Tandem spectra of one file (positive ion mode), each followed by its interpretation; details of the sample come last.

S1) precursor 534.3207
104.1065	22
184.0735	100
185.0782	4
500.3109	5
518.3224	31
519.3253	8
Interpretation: Tentatively the lipid PC 18:2 (C26H48NO8P, [M+H]+). (p = 0.63). Eluted at 355 s.
Fragment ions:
  104.1065 C5H14NO+
  184.0735 C5H15NO4P+

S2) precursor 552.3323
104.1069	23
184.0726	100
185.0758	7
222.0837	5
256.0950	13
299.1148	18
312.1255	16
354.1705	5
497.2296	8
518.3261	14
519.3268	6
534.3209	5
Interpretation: Tentatively the lipid LPC 18:2;O2 (C26H50NO9P, [M+H]+). (p = 0.90). Eluted at 357 s.
Fragment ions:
  104.1069 C5H14NO+
  184.0726 C5H15NO4P+
  256.0950 C8H19NO6P+
  534.3209 C26H49NO8P+

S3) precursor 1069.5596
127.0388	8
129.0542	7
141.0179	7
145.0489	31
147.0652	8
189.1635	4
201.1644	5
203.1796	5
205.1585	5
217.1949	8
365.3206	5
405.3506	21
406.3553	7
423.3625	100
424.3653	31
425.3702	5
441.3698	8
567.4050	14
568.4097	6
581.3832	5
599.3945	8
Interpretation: Likely Soyasaponin bg, CC1=C(O)C(=O)CC(OC2CC(C)(C)CC3C4=CCC5C6(C)CCC(OC7OC(C(=O)O)C(O)C(O)C7OC7OC(CO)C(O)C(O)C7OC7OC(C)C(O)C(O)C7O)C(C)(CO)C6CCC5(C)C4(C)CCC23C)O1 or a close isomer (C54H84O21, [M+H]+). (p = 0.72). Eluted at 364 s.
Fragment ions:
  127.0388 C6H7O3+
  129.0542 C6H9O3+
  141.0179 C6H5O4+
  145.0489 C6H9O4+
  147.0652 C6H11O4+
  189.1635 C14H21+
  201.1644 C15H21+
  203.1796 C15H23+
  205.1585 C14H21O+
  217.1949 C16H25+
  365.3206 C27H41+
  405.3506 C30H45+
  423.3625 C30H47O+
  599.3945 C36H55O7+
Candidates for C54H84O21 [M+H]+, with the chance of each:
  Soyasaponin bg, CC1=C(O)C(=O)CC(OC2CC(C)(C)CC3C4=CCC5C6(C)CCC(OC7OC(C(=O)O)C(O)C(O)C7OC7OC(CO)C(O)C(O)C7OC7OC(C)C(O)C(O)C7O)C(C)(CO)C6CCC5(C)C4(C)CCC23C)O1: 0.72
  not listed: 0.28

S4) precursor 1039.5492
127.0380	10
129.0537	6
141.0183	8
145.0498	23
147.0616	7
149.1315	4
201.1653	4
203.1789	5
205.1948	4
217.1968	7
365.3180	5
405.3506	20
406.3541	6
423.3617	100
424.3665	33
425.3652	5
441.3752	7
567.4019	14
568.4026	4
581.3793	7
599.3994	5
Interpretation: Likely 3-Rha(1-2)Ara(1-2)GluA-22-DDMP Soyasaponenol B (NMR), CC1=C(O)C(=O)CC(OC2CC(C)(C)CC3C4=CCC5C6(C)CCC(OC7OC(C(=O)O)C(O)C(O)C7OC7OCC(O)C(O)C7OC7OC(C)C(O)C(O)C7O)C(C)(CO)C6CCC5(C)C4(C)CCC23C)O1 or a close isomer (C53H82O20, [M+H]+). Class: Organooxygen compounds. (p = 0.79). Eluted at 371 s.
Fragment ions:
  127.0380 C6H7O3+
  129.0537 C6H9O3+
  141.0183 C6H5O4+
  145.0498 C6H9O4+
  149.1315 C11H17+
  203.1789 C15H23+
  205.1948 C15H25+
  365.3180 C27H41+
  405.3506 C30H45+
  423.3617 C30H47O+
  599.3994 C29H59O12+
Candidates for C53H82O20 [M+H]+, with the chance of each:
  3-Rha(1-2)Ara(1-2)GluA-22-DDMP Soyasaponenol B (NMR), CC1=C(O)C(=O)CC(OC2CC(C)(C)CC3C4=CCC5C6(C)CCC(OC7OC(C(=O)O)C(O)C(O)C7OC7OCC(O)C(O)C7OC7OC(C)C(O)C(O)C7O)C(C)(CO)C6CCC5(C)C4(C)CCC23C)O1: 0.79
  not listed: 0.21

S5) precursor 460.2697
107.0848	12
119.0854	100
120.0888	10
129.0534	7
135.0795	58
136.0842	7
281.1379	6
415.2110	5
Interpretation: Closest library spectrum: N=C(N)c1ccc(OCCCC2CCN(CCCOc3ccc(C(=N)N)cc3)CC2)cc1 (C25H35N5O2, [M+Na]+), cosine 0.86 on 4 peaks; too weak to name it. Small ions: 119.0854 C9H11+, 107.0848 C8H11+. Eluted at 378 s.

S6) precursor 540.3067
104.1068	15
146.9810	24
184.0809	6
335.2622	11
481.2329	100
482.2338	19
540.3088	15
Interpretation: Likely formula C26H48NO7P ([M+Na]+, ion C26H48NNaO7P+). Class: Glycerophospholipids. (p = 0.96). Eluted at 392 s.
Fragment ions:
  104.1068 C5H14NO+
  146.9810 C2H5NaO4P+
  481.2329 C23H39NaO7P+
  540.3088 C26H48NNaO7P+ (precursor)

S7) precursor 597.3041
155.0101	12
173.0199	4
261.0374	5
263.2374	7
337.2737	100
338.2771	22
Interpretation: Tentatively the lipid LPI 18:2 (C27H49O12P, [M+H]+). (p = 0.67). Eluted at 394 s.
Fragment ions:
  155.0101 C3H8O5P+
  173.0199 C3H10O6P+
  261.0374 C6H14O9P+
  263.2374 C18H31O+
  337.2737 C21H37O3+

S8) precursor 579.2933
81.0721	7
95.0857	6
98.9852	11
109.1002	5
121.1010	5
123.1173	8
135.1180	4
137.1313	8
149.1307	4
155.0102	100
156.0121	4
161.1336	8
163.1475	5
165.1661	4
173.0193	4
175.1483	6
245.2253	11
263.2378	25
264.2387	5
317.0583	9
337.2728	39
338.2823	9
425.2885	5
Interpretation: Best ion formula, uncertain: C27H48O11P+. Class: Glycerophospholipids. (p = 0.80). Eluted at 394 s.
Fragment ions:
  95.0857 C7H11+
  109.1002 C8H13+
  121.1010 C9H13+
  123.1173 C9H15+
  137.1313 C10H17+
  155.0102 C3H8O5P+
  163.1475 C12H19+
  175.1483 C13H19+
  245.2253 C18H29+
  263.2378 C18H31O+
  337.2728 C21H37O3+
  425.2885 C24H41O6+

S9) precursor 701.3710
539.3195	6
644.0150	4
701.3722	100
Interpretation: Best ion formula, uncertain: C33H58NaO14+. This scan alone may not settle the call. (p = 0.75). Eluted at 398 s.
Fragment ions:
  539.3195 C27H48NaO9+
  701.3722 C33H58NaO14+ (precursor)

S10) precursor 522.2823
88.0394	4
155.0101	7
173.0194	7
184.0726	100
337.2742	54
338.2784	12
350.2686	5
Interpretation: Tentatively the lipid LPS 18:2 (C24H44NO9P, [M+H]+). (p = 0.66). Eluted at 401 s.
Fragment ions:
  88.0394 C3H6NO2+
  155.0101 C3H8O5P+
  184.0726 C5H15NO4P+
  337.2742 C21H37O3+
  350.2686 C21H36NO3+

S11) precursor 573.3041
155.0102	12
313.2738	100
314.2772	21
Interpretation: Probably LPI 16:0, C25H49O12P, as [M+H]+. (p = 0.90). Eluted at 405 s.
Fragment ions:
  155.0102 C3H8O5P+
  313.2738 C19H37O3+

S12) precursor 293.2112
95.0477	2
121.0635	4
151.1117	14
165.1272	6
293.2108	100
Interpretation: Likely formula C18H28O3 ([M+H]+, ion C18H29O3+). (p = 0.72). Eluted at 406 s.
Fragment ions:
  151.1117 C10H15O+
  165.1272 C11H17O+
  293.2108 C18H29O3+ (precursor)
Candidates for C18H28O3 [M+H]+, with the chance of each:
  CCC=CCCOC(=O)CC1CCC(=O)C1CC=CCC: 0.12
  6-(2,4,4-trimethyl-6-oxocyclohexen-1-yl)hexyl prop-2-enoate, C=CC(=O)OCCCCCCC1=C(C)CC(C)(C)CC1=O: 0.04
  not listed: 0.84

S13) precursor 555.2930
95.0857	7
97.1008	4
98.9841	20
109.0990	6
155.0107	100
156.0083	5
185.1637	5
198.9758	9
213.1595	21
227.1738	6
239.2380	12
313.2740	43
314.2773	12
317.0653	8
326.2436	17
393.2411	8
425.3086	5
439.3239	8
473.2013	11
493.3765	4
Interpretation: Probably LPI 16:0, C25H49O12P, as [M+H-H2O]+. (p = 0.71). Eluted at 406 s.
Fragment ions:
  95.0857 C7H11+
  97.1008 C7H13+
  98.9841 H4O4P+
  155.0107 C3H8O5P+
  313.2740 C19H37O3+
  393.2411 C19H38O6P+
  425.3086 C21H45O8+
  439.3239 C22H47O8+

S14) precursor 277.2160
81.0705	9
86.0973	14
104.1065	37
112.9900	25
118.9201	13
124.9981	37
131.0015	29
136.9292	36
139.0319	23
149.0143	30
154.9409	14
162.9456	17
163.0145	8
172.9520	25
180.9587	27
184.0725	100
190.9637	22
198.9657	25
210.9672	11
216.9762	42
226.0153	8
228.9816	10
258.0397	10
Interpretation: Small ions: 81.0705 C6H9+. Eluted at 408 s.

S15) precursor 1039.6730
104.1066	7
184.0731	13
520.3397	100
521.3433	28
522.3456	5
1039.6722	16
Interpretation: Best ion formula, uncertain: C52H101N2O14P2+. Much of the strong signal is not assigned to this ion. Eluted at 409 s.

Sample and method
Source given for the study: food metagenome
Mass spectrometer: maXis
Study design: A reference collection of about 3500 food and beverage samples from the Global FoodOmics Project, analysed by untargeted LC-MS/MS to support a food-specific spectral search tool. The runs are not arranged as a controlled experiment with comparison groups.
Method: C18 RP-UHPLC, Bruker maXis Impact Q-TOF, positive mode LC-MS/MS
Extract: ethanol
Material: food and beverage
Project: Global Foodomics dataset 3500
Accession: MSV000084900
